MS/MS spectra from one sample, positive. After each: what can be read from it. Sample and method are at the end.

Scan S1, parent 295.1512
84.9767 54 | 123.0416 418 (C5H8NaO2+ loss of C9H16O3) | 125.0198 69 | 137.0569 72 (C6H10NaO2+ loss of C8H14O3) | 156.0041 56 | 172.0717 57 | 179.0678 491 (C8H12NaO3+ loss of C6H12O2) | 181.0835 99 (C8H14NaO3+ loss of C6H10O2) | 195.0986 590 (C9H16NaO3+ loss of C5H8O2) | 224.7667 60 | 237.1094 1000 (C11H18NaO4+ loss of C3H6O) | 295.1512 982 (C14H24NaO5+ (precursor))
ID: C14H24NaO5+; most likely C14H24O5 as [M+Na]+. No structure assigned. (p = 0.81). Retention time: 9.4 min.
Chance of each structure for C14H24O5 [M+Na]+: CC(CC1COC(C)(C)O1)C1OC(C)(C)OC1C=O: 10%; CC=CC1OC(C)(C)OC1C(O)C1COC(C)(C)O1: 5%; other: 85%

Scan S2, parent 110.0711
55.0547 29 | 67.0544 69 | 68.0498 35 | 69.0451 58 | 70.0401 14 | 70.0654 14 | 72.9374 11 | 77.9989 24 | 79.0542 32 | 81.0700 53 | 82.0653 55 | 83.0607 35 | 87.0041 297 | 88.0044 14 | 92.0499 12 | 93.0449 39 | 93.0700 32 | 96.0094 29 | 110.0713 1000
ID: C5H8N3+; most likely C5H7N3 as [M+H]+. No structure assigned. Retention time: 9.2 min.

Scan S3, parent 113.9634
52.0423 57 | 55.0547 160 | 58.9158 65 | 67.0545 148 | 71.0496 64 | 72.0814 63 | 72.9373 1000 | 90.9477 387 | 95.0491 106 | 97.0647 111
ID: Reads as iron adduct ion (FeC2H4NO+). A better scan would help confirm this. (p = 0.95). Retention time: 8.6 min.

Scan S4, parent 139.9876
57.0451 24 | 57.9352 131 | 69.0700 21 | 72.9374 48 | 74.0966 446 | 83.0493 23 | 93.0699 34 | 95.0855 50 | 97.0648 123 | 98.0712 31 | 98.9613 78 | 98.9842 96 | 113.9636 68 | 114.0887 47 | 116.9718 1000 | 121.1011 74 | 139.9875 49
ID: Reads as inorganic or metal-containing ion. (p = 0.80). Retention time: 8.8 min.

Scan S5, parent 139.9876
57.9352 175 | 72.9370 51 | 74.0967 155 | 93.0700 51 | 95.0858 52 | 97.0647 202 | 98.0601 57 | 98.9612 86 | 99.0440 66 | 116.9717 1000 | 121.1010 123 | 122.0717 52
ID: Reads as inorganic or metal-containing ion. (p = 0.80). Retention time: 9.3 min.

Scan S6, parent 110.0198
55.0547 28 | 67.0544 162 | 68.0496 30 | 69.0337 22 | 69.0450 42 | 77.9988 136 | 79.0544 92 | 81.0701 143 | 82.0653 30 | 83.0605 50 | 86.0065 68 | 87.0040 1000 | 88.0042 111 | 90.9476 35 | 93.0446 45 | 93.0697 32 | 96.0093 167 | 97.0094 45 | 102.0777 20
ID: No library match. No confident formula. Retention time: 8.8 min.

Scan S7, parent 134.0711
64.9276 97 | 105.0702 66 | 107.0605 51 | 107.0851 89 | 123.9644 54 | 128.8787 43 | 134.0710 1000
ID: Best ion formula, uncertain: C7H8N3+. A better scan would help confirm this. Retention time: 8.9 min.

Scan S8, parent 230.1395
50.0123 26 | 69.0870 31 | 124.0868 100 (C6H10N3+ loss of C6H6N2) | 135.1149 38 | 148.0867 111 (C8H10N3+ loss of C4H6N2) | 230.1398 1000 (C12H16N5+ (precursor))
ID: Best ion formula, uncertain: C12H16N5+. (p = 0.50). Retention time: 8.5 min.

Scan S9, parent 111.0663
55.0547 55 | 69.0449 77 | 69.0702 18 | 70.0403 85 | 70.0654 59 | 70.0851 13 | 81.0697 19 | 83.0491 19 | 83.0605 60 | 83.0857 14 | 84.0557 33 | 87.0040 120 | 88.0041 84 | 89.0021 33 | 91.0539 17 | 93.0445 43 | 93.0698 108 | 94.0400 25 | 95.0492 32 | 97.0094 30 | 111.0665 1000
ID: Ion formula C4H7N4+; adduct and structure open. Retention time: 9.1 min.

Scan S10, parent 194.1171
58.0656 177 (C3H8N+ loss of C8H8O2) | 107.0489 42 (C7H7O+ loss of C4H9NO) | 135.0439 585 (C8H7O2+ loss of C3H9N) | 137.0959 46 (C9H13O+ loss of C2H3NO) | 194.1174 1000 (C11H16NO2+ (precursor))
ID: Tentatively (4-carboxyphenyl)methyl-trimethylazanium, C[N+](C)(C)Cc1ccc(C(=O)O)cc1 (C11H16NO2, [M]+). (p = 0.58). Retention time: 8.7 min.
Chance of each structure for C11H16NO2 [M]+: (4-carboxyphenyl)methyl-trimethylazanium, C[N+](C)(C)Cc1ccc(C(=O)O)cc1: 58%; (3-carboxyphenyl)methyl-trimethylazanium, C[N+](C)(C)Cc1cccc(C(=O)O)c1: 6%; other: 36%

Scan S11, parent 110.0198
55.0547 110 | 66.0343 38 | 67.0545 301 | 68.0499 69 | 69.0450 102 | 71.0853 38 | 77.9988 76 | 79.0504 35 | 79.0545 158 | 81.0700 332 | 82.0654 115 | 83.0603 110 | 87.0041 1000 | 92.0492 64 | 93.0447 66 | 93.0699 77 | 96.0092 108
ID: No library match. No confident formula. Retention time: 9.3 min.

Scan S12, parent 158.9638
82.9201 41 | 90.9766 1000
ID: Reads as inorganic or metal-containing ion. A better scan would help confirm this. (p = 0.77). Retention time: 9.4 min.

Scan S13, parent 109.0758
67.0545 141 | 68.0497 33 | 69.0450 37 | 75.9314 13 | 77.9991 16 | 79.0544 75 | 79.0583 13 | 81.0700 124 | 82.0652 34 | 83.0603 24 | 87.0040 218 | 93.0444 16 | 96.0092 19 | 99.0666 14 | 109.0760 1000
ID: C6H9N2+; most likely C6H8N2 as [M+H]+. No structure assigned. Retention time: 9.3 min.

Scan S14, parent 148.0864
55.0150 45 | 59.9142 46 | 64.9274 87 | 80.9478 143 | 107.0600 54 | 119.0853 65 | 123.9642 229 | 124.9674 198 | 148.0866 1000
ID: Best ion formula, uncertain: C8H10N3+. Retention time: 9.0 min.

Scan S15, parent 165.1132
59.0608 67 (C2H7N2+ loss of C6H6N2) | 83.0604 337 (C4H7N2+ loss of C4H6N2) | 84.0444 84 | 95.0856 79 | 107.0601 633 (C6H7N2+ loss of C2H6N2) | 109.1014 85 | 115.9638 425 | 116.9721 129 | 123.0804 279 | 124.0868 1000 (C6H10N3+ loss of C2H3N) | 125.0710 60 | 125.0814 93 (C5H9N4+ loss of C3H4) | 133.9743 116 | 148.0865 612 (C8H10N3+ loss of NH3) | 165.1132 537 (C8H13N4+ (precursor))
ID: Best ion formula, uncertain: C8H13N4+. (p = 0.88). Retention time: 9.0 min.

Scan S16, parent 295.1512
90.9765 224 | 123.0416 471 (C5H8NaO2+ loss of C9H16O3) | 137.0569 62 (C6H10NaO2+ loss of C8H14O3) | 144.8356 32 | 158.9636 84 | 159.0378 33 | 179.0675 344 (C8H12NaO3+ loss of C6H12O2) | 179.1040 46 (C9H16NaO2+ loss of C5H8O3) | 181.0832 78 (C8H14NaO3+ loss of C6H10O2) | 195.0988 356 (C9H16NaO3+ loss of C5H8O2) | 196.1005 35 | 237.1094 958 (C11H18NaO4+ loss of C3H6O) | 238.1123 56 | 295.1515 1000 (C14H24NaO5+ (precursor))
ID: C14H24NaO5+; most likely C14H24O5 as [M+Na]+. No structure assigned. (p = 0.82). Retention time: 8.9 min.
Chance of each structure for C14H24O5 [M+Na]+: CC(CC1COC(C)(C)O1)C1OC(C)(C)OC1C=O: 10%; CC=CC1OC(C)(C)OC1C(O)C1COC(C)(C)O1: 5%; other: 85%

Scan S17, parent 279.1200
123.0418 87 (C5H8NaO2+ loss of C8H12O3) | 144.1902 63 | 149.0230 92 (C8H5O3+ loss of C5H15NaO2) | 171.1866 62 | 193.0652 62 | 221.1146 277 (C11H18NaO3+ loss of C2H2O2) | 279.1199 1000 (C13H20NaO5+ (precursor))
ID: Best ion formula, uncertain: C13H20NaO5+. A better scan would help confirm this. (p = 0.69). Retention time: 8.9 min.

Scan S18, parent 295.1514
59.9304 60 | 69.9529 52 | 90.9766 161 | 123.0414 457 (C5H8NaO2+ loss of C9H16O3) | 137.0573 118 (C6H10NaO2+ loss of C8H14O3) | 147.1142 60 | 153.1569 60 | 179.0676 393 (C8H12NaO3+ loss of C6H12O2) | 179.1059 64 (C11H15O2+ loss of C3H9NaO3) | 195.0986 435 (C9H16NaO3+ loss of C5H8O2) | 237.1096 952 (C11H18NaO4+ loss of C3H6O) | 260.7288 75 | 295.1516 1000 (C14H24NaO5+ (precursor))
ID: C14H24NaO5+; most likely C14H24O5 as [M+Na]+. No structure assigned. (p = 0.81). Retention time: 10.4 min.
Chance of each structure for C14H24O5 [M+Na]+: CC(CC1COC(C)(C)O1)C1OC(C)(C)OC1C=O: 10%; CC=CC1OC(C)(C)OC1C(O)C1COC(C)(C)O1: 5%; other: 85%

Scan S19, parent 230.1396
78.0028 48 | 148.0864 151 (C8H10N3+ loss of C4H6N2) | 189.1125 76 (C10H13N4+ loss of C2H3N) | 230.1398 1000 (C12H16N5+ (precursor))
ID: Best ion formula, uncertain: C12H16N5+. (p = 0.67). Retention time: 9.0 min.

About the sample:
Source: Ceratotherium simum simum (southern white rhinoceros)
Acquired on: Q Exactive
Preparation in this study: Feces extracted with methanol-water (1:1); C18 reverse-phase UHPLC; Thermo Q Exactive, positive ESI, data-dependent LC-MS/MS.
Sample metadata: latitude and longitude as deposited: 32.88 N, 117.23 W; setting: zoo; method: C18 reverse phase, positive ESI, Q Exactive; extract: methanol-water (1:1); sex: female; material: feces; health: healthy
Title: SD Zoo - Rhino fecal samples 2019
MassIVE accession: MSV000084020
